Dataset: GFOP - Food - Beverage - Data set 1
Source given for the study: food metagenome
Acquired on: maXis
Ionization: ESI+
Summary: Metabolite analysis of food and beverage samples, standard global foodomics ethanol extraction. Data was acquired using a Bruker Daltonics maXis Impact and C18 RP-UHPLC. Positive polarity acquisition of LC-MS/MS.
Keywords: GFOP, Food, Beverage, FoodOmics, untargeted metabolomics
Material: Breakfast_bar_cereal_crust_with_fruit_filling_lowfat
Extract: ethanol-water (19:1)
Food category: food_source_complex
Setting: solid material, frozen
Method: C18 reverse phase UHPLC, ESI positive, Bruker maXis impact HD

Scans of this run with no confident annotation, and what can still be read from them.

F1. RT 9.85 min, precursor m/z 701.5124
# VS (over 70%)
603.5347 [C39H71O4+ loss of H3PO4]
# S (30 to 70%)
575.5051 [C37H67O4+ loss of C2H7O4P], 604.5409
# M (10 to 30%)
135.1176 [C10H15+], 184.0745 [C9H12O4+•], 265.2520, 339.2896 [C21H39O3+], 576.5118 [C37H68O4+•], 601.5188, 602.5219
Annotation: Likely formula C39H73O8P ([M+H]+, ion C39H74O8P+). Estimated probability 0.96.

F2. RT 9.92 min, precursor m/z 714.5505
# VS (over 70%)
262.2531 [C18H32N+]
# M (10 to 30%)
250.2550 [C17H32N+], 263.2573, 280.2666, 304.2651 [C20H34NO+], 516.4778, 534.4910 [C34H64NO3+ loss of C6H12O6], 575.5043 [C37H67O4+ loss of C3H9NO5]
# W (up to 10%)
535.4927 [C38H63O+ loss of C2H13NO8], 696.5370
Annotation: Tentatively the lipid HexCer 34:2;O3 (C40H75NO9, [M+H]+). Estimated probability 0.51.

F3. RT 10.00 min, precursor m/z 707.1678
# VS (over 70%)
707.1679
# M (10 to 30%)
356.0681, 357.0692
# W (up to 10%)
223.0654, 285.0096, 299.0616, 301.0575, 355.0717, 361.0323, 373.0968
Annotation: Reads as siloxane background ion. This scan alone may not settle the call. Estimated probability 0.93.

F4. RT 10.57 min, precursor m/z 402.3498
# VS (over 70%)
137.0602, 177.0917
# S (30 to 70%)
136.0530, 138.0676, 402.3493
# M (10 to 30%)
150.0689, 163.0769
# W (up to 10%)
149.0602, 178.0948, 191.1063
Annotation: Candidate ion formulas, none certain: C23H49NO2P+, score 0.11.

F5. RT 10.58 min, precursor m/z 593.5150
# VS (over 70%)
313.2745 [C19H37O3+], 337.2743 [C21H37O3+]
# M (10 to 30%)
263.2379 [C18H31O+], 314.2772, 338.2781, 575.5022
# W (up to 10%)
109.1007 [C8H13+], 239.2383 [C16H31O+], 245.2273 [C18H29+], 576.5063
Annotation: Tentative composition C37H69O5+.

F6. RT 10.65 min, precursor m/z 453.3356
# VS (over 70%)
187.0372 [C9H8NaO3+]
# M (10 to 30%)
188.0394, 453.3376 [precursor]
# W (up to 10%)
189.0431, 205.0465
Annotation: Tentative composition C28H46NaO3+. Estimated probability 0.58.
Candidates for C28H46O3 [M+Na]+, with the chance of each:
  Cc1c(O)cc2c(c1C=O)OC(C)(CCCC(C)CCCC(C)CCCC(C)C)CC2, p=0.11
  Cc1cc(O)c(C=O)c2c1OC(C)(CCCC(C)CCCC(C)CCCC(C)C)CC2, p=0.10
  CC(=O)c1c(O)ccc2c1OC(C)(CCCC(C)CCCC(C)CCCC(C)C)CC2, p=0.06
  CC(=O)c1cc2c(cc1O)OC(C)(CCCC(C)CCCC(C)CCCC(C)C)CC2, p=0.04
  something else, p=0.69

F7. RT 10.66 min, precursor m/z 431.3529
# VS (over 70%)
165.0919 [C10H13O2+]
# S (30 to 70%)
151.0763 [C9H11O2+], 167.0705 [C9H11O3+]
# M (10 to 30%)
165.0546 [C9H9O3+], 177.0925 [C11H13O2+], 191.1072 [C12H15O2+], 205.1229 [C13H17O2+], 207.1011, 429.3728, 431.3515 [precursor]
Annotation: Tentative composition C28H47O3+. This scan alone may not settle the call. Estimated probability 0.70.
Candidates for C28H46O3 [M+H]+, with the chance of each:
  CC1=C(C)C2=C(CCC(C)(CCCC(C)CCCC(C)CCCC(C)C)O2)C(=O)C1=O, p=0.07
  CC(=CCC1=C(O)C(C)=C(C)C(=O)C1=O)CCCC(C)CCCC(C)CCCC(C)C, p=0.04
  Cc1c(O)cc2c(c1C)OC(C)(CCCC(C)CCCC(C)CCCC(C)C)CC2=O, p=0.03
  something else, p=0.86

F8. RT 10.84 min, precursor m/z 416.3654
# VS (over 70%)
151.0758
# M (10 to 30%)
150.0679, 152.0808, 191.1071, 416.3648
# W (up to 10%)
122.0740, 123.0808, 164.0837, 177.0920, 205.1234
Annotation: Candidate ion formulas, none certain: C24H51NO2P+, score 0.14.

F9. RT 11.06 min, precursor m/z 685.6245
# VS (over 70%)
386.3426 [C26H44NO+]
# S (30 to 70%)
384.3271 [C26H42NO+]
# M (10 to 30%)
105.0710 [C8H9+], 385.3287, 387.3466, 401.3516, 403.3692 [C26H47N2O+], 667.6119, 668.6153
# W (up to 10%)
355.2986 [C20H39N2O3+]
Annotation: Tentative composition C44H81N2O3+. Estimated probability 0.59.
Candidates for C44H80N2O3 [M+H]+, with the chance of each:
  CCCCCCCCCCCCCCCCCC(=O)NCc1cccc(CNC(=O)CCCCCCCCCCC(O)CCCCCC)c1, p=0.26
  something else, p=0.74

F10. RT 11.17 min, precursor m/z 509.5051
# VS (over 70%)
254.2483 [C16H32NO+], 282.2802 [C18H36NO+]
# M (10 to 30%)
226.2188 [C14H28NO+], 253.2629, 255.2527, 271.2750 [C16H35N2O+], 281.2962 [C18H37N2+], 283.2819, 299.3061 [C18H39N2O+], 310.3116 [C20H40NO+ loss of C12H25NO]
Annotation: [M+H]+ of C32H64N2O2; a weak lead is N-[2-(tetradecanoylamino)ethyl]hexadecanamide, CCCCCCCCCCCCCCCC(=O)NCCNC(=O)CCCCCCCCCCCCC or something close to it. Estimated probability 0.50.
Candidates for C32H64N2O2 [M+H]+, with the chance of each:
  N-[2-(tetradecanoylamino)ethyl]hexadecanamide, CCCCCCCCCCCCCCCC(=O)NCCNC(=O)CCCCCCCCCCCCC, p=0.50
  something else, p=0.50

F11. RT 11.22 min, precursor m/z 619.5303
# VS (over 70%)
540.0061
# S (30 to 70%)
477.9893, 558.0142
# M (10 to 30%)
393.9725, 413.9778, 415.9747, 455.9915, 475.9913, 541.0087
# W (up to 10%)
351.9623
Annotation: Tentative composition C39H71O5+. Some main peaks are unassigned, so the spectrum may be mixed.

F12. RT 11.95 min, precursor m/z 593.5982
# VS (over 70%)
310.3114 [C20H40NO+]
# M (10 to 30%)
309.3256, 311.3154, 327.3360
# W (up to 10%)
203.0485, 282.2756, 328.3332, 593.5963 [precursor]
Annotation: Tentative composition C38H77N2O2+. This spectrum alone may not be enough to confirm it. Estimated probability 0.71.
Candidates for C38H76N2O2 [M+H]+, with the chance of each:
  CCCCCCCCCCCCCCCCCC(=O)NCCNC(=O)CCCCCCCCCCCCCCCCC, p=0.45
  N-(2-aminoethyl)-N-octadecanoyloctadecanamide, CCCCCCCCCCCCCCCCCC(=O)N(CCN)C(=O)CCCCCCCCCCCCCCCCC, p=0.03
  something else, p=0.52

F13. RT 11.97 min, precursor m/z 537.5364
# VS (over 70%)
282.2795 [C18H36NO+]
# M (10 to 30%)
281.2961 [C18H37N2+], 283.2834, 299.3057 [C18H39N2O+]
# W (up to 10%)
284.2895, 300.3091, 310.3109, 408.7825, 537.5380 [precursor]
Annotation: [M+H]+ of C34H68N2O2; a weak lead is N-[2-(hexadecanoylamino)ethyl]hexadecanamide, CCCCCCCCCCCCCCCC(=O)NCCNC(=O)CCCCCCCCCCCCCCC or something close to it. Likely class: Fatty Acyls. Estimated probability 0.68.
Candidates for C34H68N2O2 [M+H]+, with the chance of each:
  N-[2-(hexadecanoylamino)ethyl]hexadecanamide, CCCCCCCCCCCCCCCC(=O)NCCNC(=O)CCCCCCCCCCCCCCC, p=0.68
  something else, p=0.32

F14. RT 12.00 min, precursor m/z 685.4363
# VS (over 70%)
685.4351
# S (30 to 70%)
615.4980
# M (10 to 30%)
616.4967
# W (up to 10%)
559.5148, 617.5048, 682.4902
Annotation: Tentative composition C42H63NaO4P+. Another ion of the same compound would help confirm this.

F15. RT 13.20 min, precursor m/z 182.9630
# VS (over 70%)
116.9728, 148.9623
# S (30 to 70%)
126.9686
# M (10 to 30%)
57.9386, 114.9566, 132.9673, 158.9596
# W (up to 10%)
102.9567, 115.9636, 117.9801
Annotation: Reads as inorganic or metal-containing ion. Estimated probability 0.80.

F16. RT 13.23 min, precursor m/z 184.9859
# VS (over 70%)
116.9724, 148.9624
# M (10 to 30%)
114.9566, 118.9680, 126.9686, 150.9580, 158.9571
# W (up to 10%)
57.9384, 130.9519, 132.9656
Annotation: Reads as inorganic or metal-containing ion. Estimated probability 0.80.

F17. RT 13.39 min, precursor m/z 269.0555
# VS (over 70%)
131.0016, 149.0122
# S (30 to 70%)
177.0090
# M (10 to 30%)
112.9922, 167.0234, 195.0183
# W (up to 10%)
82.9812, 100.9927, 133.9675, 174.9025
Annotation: Reads as metal adduct ion. Estimated probability 0.70.
